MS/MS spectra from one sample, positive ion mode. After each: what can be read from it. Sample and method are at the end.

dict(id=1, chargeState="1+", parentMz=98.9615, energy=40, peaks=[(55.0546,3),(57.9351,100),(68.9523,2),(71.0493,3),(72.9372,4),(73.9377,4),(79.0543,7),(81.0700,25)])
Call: Reads as inorganic or metal-containing ion. Estimated probability 0.80. The spectrum may be mixed. Retention time: 4.5 min.

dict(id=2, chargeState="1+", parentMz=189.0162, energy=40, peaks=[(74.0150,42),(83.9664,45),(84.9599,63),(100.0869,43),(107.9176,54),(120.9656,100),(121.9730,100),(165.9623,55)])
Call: Reads as inorganic or metal-containing ion. Estimated probability 0.65. Retention time: 4.4 min.

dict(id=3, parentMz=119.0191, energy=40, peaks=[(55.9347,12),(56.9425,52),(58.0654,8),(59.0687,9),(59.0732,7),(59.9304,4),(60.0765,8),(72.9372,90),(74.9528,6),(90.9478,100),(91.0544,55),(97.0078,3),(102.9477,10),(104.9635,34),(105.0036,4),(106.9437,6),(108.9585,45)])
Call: Reads as inorganic or metal-containing ion. Estimated probability 0.80. The spectrum may be mixed. Retention time: 5.1 min.

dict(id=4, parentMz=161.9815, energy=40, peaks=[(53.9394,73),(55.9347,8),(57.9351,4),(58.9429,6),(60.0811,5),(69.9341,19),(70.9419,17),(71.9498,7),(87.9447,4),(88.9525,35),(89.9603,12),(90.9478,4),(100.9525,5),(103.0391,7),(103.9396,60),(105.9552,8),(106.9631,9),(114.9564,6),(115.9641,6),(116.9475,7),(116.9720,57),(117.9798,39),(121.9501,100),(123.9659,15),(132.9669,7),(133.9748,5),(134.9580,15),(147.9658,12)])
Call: Reads as inorganic or metal-containing ion. Estimated probability 0.80. The spectrum may be mixed. Retention time: 4.7 min.

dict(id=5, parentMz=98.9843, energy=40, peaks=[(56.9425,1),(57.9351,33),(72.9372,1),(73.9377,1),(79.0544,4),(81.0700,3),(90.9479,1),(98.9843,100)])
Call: Reads as inorganic or metal-containing ion. Estimated probability 0.80. The spectrum may be mixed. Retention time: 5.2 min.

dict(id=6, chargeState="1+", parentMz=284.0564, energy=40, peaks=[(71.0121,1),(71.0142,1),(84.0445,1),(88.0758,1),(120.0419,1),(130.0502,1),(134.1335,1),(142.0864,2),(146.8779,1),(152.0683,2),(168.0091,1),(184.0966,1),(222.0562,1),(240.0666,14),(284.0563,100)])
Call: C10H15NNaO5S+; most likely C10H15NO5S as [M+Na]+. No structure assigned. Estimated probability 0.87. Retention time: 4.9 min.
Fragment ions: 71.0121 C3H3O2+; 84.0445 C4H6NO+; 88.0758 C4H10NO+; 120.0419 C5H7NNaO+; 130.0502 C5H8NO3+; 142.0864 C7H12NO2+; 152.0683 C6H11NNaO2+; 168.0091 C5H7NNaO2S+; 184.0966 C9H14NO3+ loss of CHNaO2S; 222.0562 C9H13NNaO2S+ loss of CH2O3; 240.0666 C9H15NNaO3S+ loss of CO2; 284.0563 C10H15NNaO5S+ (precursor)

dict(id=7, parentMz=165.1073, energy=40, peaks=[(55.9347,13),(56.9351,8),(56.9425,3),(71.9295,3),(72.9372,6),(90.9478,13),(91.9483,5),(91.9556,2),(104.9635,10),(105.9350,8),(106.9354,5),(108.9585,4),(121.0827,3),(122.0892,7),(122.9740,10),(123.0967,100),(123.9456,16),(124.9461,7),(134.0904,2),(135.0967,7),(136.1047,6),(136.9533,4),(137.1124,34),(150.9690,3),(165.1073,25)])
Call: Losses from the precursor: CO to 137.1124, C2H2O to 123.0967. The spectrum may be mixed. Retention time: 5.2 min.

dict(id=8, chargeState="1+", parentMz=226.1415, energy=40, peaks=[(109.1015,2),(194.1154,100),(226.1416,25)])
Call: Formula candidates: C10H21NNaO3+ 0.13. Losses from the precursor: CH4O to 194.1154. Retention time: 4.7 min.

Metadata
Source: Mus musculus
Acquired on: Thermo Q Exactive HF hybrid Orbitrap
Study design: Metabolomics of mouse brown adipose tissue after two days of cold exposure compared with room-temperature controls. The design asks how acute cold changes the brown fat metabolome in wild-type mice.
Method: positive mode, BEH C18
Material: brown adipose tissue
Time: 2 days
Genotype: wild type
Treatment: room temperature control 23 C
Title: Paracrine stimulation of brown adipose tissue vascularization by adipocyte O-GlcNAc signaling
